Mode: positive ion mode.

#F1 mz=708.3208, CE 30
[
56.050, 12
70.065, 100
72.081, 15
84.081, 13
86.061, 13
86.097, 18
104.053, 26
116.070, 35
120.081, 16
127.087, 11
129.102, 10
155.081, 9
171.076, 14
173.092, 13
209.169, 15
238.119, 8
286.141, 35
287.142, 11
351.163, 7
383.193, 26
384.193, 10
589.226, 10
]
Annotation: Tentative composition C31H46N7O12+. The call may need more than this one scan. (p = 0.71) The spectrum may be mixed. It comes off at 7.8 min.
Fragment ions: 351.163 = C11H23N6O7+; 286.141 = C13H16N7O+; 238.119 = C11H16N3O3+; 173.092 = C7H13N2O3+; 171.076 = C7H11N2O3+; 155.081 = C7H11N2O2+; 129.102 = C6H13N2O+; 127.087 = C6H11N2O+; 120.081 = C8H10N+; 116.070 = C5H10NO2+; 86.097 = C5H12N+; 86.061 = C4H8NO+; 84.081 = C5H10N+; 72.081 = C4H10N+; 70.065 = C4H8N+; 56.050 = C3H6N+

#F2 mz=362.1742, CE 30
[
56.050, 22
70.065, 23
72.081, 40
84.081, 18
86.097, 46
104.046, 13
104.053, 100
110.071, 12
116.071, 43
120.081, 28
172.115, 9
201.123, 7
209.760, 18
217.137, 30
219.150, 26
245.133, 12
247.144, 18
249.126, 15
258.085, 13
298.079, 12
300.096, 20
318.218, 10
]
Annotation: Tentative composition C15H28N3O5S+. The call may need more than this one scan. (p = 0.67) The spectrum may be mixed. It comes off at 7.8 min.
Fragment ions: 249.126 = C10H21N2O3S+; 247.144 = C14H19N2O2+; 219.150 = C13H19N2O+; 217.137 = C10H21N2OS+; 201.123 = C9H17N2O3+; 172.115 = C9H18NS+; 120.081 = C8H10N+; 116.071 = C5H10NO2+; 110.071 = C5H8N3+; 104.053 = C4H10NS+; 86.097 = C5H12N+; 84.081 = C5H10N+; 72.081 = C4H10N+; 70.065 = C4H8N+; 56.050 = C3H6N+
Candidates for C15H27N3O5S [M+H]+, with the chance of each: CSCCC(NC(=O)C(C)NC(C)=O)C(=O)NC(C(=O)O)C(C)C (in silico), p=0.10; not listed, p=0.90

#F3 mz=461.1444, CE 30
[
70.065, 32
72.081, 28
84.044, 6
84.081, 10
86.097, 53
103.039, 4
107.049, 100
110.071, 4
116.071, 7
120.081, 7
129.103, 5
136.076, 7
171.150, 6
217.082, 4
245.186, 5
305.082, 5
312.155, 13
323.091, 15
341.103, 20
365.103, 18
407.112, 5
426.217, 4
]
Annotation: By mass alone: 171.150 C9H19N2O+, 136.076 C8H10NO+, 120.081 C8H10N+, 116.071 C5H10NO2+, 107.049 C7H7O+, 86.097 C5H12N+, 84.081 C5H10N+, 84.044 C4H6NO+, 72.081 C4H10N+, 70.065 C4H8N+. Often a marker: 86.097 (leucine or isoleucine immonium), 70.065 (proline immonium); isomers are possible. It comes off at 7.9 min.

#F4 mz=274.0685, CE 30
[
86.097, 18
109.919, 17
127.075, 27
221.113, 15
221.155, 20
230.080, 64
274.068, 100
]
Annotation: Tentative composition C12H13NNaO5+. (p = 0.51). It comes off at 7.9 min.
Fragment ions: 274.068 = C12H13NNaO5+ precursor; 230.080 = C11H13NNaO3+; 127.075 = C7H11O2+

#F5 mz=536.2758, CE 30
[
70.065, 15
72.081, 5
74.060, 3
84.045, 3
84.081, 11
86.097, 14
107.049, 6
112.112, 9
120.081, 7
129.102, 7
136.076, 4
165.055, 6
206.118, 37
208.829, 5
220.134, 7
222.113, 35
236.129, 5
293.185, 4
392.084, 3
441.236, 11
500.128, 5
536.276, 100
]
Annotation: Ranked ion formulas (unconfirmed): C30H38N3O6+, score 0.30. By mass alone: 136.076 C8H10NO+, 129.102 C6H13N2O+, 120.081 C8H10N+, 112.112 C7H14N+, 107.049 C7H7O+, 86.097 C5H12N+, 84.081 C5H10N+, 84.045 C4H6NO+, 74.060 C3H8NO+, 72.081 C4H10N+, 70.065 C4H8N+. Often a marker: 120.081 (phenylalanine immonium), 86.097 (leucine or isoleucine immonium), 84.081 (lysine or pipecolate immonium); isomers are possible. It comes off at 7.9 min.

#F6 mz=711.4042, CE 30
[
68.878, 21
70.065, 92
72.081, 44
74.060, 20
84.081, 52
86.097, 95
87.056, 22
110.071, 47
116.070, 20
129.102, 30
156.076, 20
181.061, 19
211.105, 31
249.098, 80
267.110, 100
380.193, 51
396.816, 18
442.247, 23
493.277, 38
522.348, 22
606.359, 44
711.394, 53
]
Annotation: Likely formula C32H54N8O10 ([M+H]+, ion C32H55N8O10+). Class: Polypeptides. This scan alone may not settle the call. (p = 0.91). It comes off at 7.9 min.
Fragment ions: 606.359 = C26H50N6O10+•; 442.247 = C25H34N2O5+•; 249.098 = C11H13N4O3+; 181.061 = C8H9N2O3+; 129.102 = C6H13N2O+; 116.070 = C5H10NO2+; 110.071 = C5H8N3+; 87.056 = C3H7N2O+; 86.097 = C5H12N+; 84.081 = C5H10N+; 74.060 = C3H8NO+; 72.081 = C4H10N+; 70.065 = C4H8N+

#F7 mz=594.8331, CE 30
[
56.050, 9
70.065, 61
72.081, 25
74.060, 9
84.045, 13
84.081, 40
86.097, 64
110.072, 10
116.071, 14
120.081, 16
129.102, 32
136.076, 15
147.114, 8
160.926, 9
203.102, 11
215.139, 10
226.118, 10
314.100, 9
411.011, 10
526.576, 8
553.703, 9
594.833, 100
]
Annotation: By mass alone: 136.076 C8H10NO+, 129.102 C6H13N2O+, 120.081 C8H10N+, 116.071 C5H10NO2+, 110.072 C5H8N3+, 86.097 C5H12N+, 84.081 C5H10N+, 74.060 C3H8NO+, 72.081 C4H10N+, 70.065 C4H8N+, 56.050 C3H6N+. Often a marker: 136.076 (tyrosine immonium), 120.081 (phenylalanine immonium), 110.072 (histidine immonium); isomers are possible. It comes off at 7.8 min.

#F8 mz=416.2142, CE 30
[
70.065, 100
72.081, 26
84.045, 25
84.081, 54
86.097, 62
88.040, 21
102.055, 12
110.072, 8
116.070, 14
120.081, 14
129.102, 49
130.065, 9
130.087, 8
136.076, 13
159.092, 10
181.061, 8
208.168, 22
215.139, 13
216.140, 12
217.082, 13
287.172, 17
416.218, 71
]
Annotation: Neutral losses: C5H7NO3 to 287.172. By mass alone: 159.092 C10H11N2+, 136.076 C8H10NO+, 130.087 C6H12NO2+, 130.065 C9H8N+, 129.102 C6H13N2O+, 120.081 C8H10N+, 116.070 C5H10NO2+, 110.072 C5H8N3+, 102.055 C4H8NO2+, 88.040 C3H6NO2+, 86.097 C5H12N+, 84.081 C5H10N+, 84.045 C4H6NO+, 72.081 C4H10N+, 70.065 C4H8N+. Often a marker: 86.097 (leucine or isoleucine immonium), 84.081 (lysine or pipecolate immonium), 84.045 (glutamate or glutamine fragment); isomers are possible. It comes off at 7.7 min.

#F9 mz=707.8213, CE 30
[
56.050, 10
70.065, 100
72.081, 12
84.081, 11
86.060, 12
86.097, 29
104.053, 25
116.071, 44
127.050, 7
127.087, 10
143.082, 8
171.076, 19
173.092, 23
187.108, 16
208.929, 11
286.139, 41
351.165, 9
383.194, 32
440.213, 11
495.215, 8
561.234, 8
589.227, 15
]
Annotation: By mass alone: 173.092 C7H13N2O3+, 171.076 C7H11N2O3+, 127.087 C6H11N2O+, 127.050 C5H7N2O2+, 116.071 C5H10NO2+, 86.097 C5H12N+, 86.060 C4H8NO+, 84.081 C5H10N+, 72.081 C4H10N+, 70.065 C4H8N+, 56.050 C3H6N+. Often a marker: 86.097 (leucine or isoleucine immonium), 70.065 (proline immonium); isomers are possible. The spectrum may be mixed. It comes off at 7.7 min.

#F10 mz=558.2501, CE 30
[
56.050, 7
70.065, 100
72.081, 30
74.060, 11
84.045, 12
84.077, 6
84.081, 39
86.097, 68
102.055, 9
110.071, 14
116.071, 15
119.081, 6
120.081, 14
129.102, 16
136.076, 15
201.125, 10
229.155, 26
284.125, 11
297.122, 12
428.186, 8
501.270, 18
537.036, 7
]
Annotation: Ranked ion formulas (unconfirmed): C21H40N3O14+, score 0.50; C34H32N5O3+, score 0.10. Under C21H40N3O14+: peaks explained: 284.125 C12H18N3O5+, 229.155 C11H21N2O3+, 201.125 C9H17N2O3+, 136.076 C8H10NO+, 129.102 C6H13N2O+, 120.081 C8H10N+, 116.071 C5H10NO2+, 110.071 C5H8N3+, 102.055 C4H8NO2+, 86.097 C5H12N+, 84.081 C5H10N+, 84.045 C4H6NO+, 74.060 C3H8NO+, 72.081 C4H10N+, 70.065 C4H8N+, 56.050 C3H6N+. The spectrum may be mixed. It comes off at 7.9 min.

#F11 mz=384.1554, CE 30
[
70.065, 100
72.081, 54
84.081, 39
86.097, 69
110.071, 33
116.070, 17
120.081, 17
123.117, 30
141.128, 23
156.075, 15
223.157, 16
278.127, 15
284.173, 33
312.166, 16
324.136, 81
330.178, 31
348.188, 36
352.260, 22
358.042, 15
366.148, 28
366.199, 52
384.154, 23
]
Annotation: Tentative composition C15H27N3NaO5S+. Another ion of the same compound would help confirm this. (p = 0.61) The spectrum may be mixed. It comes off at 7.8 min.
Fragment ions: 384.154 = C15H27N3NaO5S+ precursor; 324.136 = C13H23N3NaO3S+; 223.157 = C13H21NO2+•; 156.075 = C4H11N3NaO2+; 141.128 = C9H17O+; 123.117 = C9H15+; 120.081 = C8H10N+; 116.070 = C5H10NO2+; 110.071 = C5H8N3+; 86.097 = C5H12N+; 84.081 = C5H10N+; 72.081 = C4H10N+; 70.065 = C4H8N+

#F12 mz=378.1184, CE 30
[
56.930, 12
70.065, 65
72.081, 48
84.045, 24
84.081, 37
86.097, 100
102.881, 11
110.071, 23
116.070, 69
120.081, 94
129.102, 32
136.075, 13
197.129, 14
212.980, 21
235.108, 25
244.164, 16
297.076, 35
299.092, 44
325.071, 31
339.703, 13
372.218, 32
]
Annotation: Tentative composition C18H20NO8+. (p = 0.62). It comes off at 7.8 min.
Fragment ions: 325.071 = C18H13O6+; 299.092 = C17H15O5+; 297.076 = C17H13O5+; 136.075 = C8H10NO+; 120.081 = C8H10N+; 116.070 = C5H10NO2+; 86.097 = C5H12N+; 84.081 = C5H10N+; 84.045 = C4H6NO+; 72.081 = C4H10N+; 70.065 = C4H8N+

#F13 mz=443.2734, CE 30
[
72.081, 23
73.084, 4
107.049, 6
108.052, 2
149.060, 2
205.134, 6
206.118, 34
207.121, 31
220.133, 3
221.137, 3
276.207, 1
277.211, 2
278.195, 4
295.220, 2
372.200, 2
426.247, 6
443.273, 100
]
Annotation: Likely formula C25H35N3O4 ([M+H]+, ion C25H36N3O4+). The selected precursor is its M+1 isotope peak. (p = 0.91). It comes off at 7.8 min.

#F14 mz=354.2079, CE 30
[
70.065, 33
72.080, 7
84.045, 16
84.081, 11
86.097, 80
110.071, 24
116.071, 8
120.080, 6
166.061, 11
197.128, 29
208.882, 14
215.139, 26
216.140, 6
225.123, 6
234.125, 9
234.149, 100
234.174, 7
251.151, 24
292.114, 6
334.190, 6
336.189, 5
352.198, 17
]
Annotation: By mass alone: 120.080 C8H10N+, 116.071 C5H10NO2+, 110.071 C5H8N3+, 86.097 C5H12N+, 84.081 C5H10N+, 84.045 C4H6NO+, 72.080 C4H10N+, 70.065 C4H8N+. Often a marker: 110.071 (histidine immonium), 86.097 (leucine or isoleucine immonium), 84.045 (glutamate or glutamine fragment); isomers are possible. It comes off at 7.8 min.

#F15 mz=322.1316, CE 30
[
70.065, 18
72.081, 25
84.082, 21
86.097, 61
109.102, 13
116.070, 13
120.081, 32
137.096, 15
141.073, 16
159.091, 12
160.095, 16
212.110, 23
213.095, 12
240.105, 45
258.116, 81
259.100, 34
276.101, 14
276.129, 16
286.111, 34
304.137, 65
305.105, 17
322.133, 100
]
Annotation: Likely formula C13H23NO6S ([M+H]+, ion C13H24NO6S+). Class: Carboxylic acids and derivatives. (p = 0.90). It comes off at 7.8 min.
Fragment ions: 322.133 = C13H24NO6S+ precursor; 305.105 = C13H21O6S+; 286.111 = C13H20NO4S+; 259.100 = C12H19O4S+; 258.116 = C12H20NO3S+; 240.105 = C12H18NO2S+; 213.095 = C11H17O2S+; 212.110 = C11H18NOS+; 141.073 = C8H13S+; 137.096 = C9H13O+; 120.081 = C8H10N+; 116.070 = C5H10NO2+; 109.102 = C8H13+; 86.097 = C5H12N+; 84.082 = C5H10N+; 72.081 = C4H10N+; 70.065 = C4H8N+

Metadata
MS platform: Thermo Q Exactive Orbitrap
Preparation in this study: Intestinal contents lysed in acetonitrile/methanol/ammonium bicarbonate, proteins precipitated with methanol, dried and reconstituted; RPLC positive mode on Hypersil Gold C18, Q Exactive HF Orbitrap, 30 min gradient.
Run type: pooled QC
Sample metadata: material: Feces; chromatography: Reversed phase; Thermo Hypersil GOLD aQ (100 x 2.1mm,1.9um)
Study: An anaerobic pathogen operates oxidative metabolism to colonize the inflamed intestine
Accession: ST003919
